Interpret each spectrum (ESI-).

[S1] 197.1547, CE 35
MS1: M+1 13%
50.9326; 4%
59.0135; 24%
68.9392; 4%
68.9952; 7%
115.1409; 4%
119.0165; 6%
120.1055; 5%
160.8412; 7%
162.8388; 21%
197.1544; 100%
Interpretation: A weak lead: FA 12:1, C12H22O2, [M-H]-. Retention time: 69 s.

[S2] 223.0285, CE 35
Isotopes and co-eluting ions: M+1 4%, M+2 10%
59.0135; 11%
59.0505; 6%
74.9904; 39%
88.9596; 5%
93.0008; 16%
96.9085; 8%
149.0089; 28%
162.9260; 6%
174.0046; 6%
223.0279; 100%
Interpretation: Ranked ion formulas (unconfirmed): C7H11O6S-, score 0.72. If right, neutral C7H12O6S, [M-H]-. If C7H11O6S-: assigned ions: 149.0089 C4H5O6-, 93.0008 C2H5O2S-, 74.9904 C2H3OS-, 59.0505 C3H7O-, 59.0135 C2H3O2-. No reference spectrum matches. Retention time: 70 s.

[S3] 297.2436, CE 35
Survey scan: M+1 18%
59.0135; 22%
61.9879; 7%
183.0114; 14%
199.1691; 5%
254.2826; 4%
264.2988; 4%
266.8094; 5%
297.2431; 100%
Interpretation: Best ion formula, uncertain: C18H33O3-. Retention time: 70 s.

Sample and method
Organism: Vibrio cholerae
Instrument: Thermo Fusion Orbitrap
Strain: N16961 background
Method: hilic neg
Material: bacterial cells
Run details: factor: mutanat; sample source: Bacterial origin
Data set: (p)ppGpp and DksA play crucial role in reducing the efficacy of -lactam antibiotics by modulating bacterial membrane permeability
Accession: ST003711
